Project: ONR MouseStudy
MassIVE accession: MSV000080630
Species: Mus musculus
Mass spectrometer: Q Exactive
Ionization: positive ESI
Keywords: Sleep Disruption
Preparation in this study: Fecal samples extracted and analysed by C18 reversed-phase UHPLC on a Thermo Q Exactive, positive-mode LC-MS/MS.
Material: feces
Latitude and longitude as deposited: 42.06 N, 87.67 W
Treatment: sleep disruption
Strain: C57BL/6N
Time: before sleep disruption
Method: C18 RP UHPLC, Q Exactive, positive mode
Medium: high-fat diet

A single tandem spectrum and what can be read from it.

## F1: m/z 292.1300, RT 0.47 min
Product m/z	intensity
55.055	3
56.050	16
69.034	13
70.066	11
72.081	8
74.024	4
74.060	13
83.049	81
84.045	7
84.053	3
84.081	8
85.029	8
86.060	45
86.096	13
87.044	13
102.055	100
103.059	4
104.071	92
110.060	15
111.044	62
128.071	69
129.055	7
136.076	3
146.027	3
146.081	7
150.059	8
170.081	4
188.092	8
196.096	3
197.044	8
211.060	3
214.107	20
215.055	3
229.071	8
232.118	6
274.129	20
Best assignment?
By mass alone: 146.081 C6H12NO3+, 104.071 C4H10NO2+, 102.055 C4H8NO2+, 87.044 C4H7O2+, 86.096 C5H12N+, 86.060 C4H8NO+, 85.029 C4H5O2+, 84.081 C5H10N+, 84.045 C4H6NO+, 74.060 C3H8NO+, 72.081 C4H10N+, 70.066 C4H8N+, 56.050 C3H6N+. Candidate ion formulas, none certain: C12H23NO5P+, score 0.30.
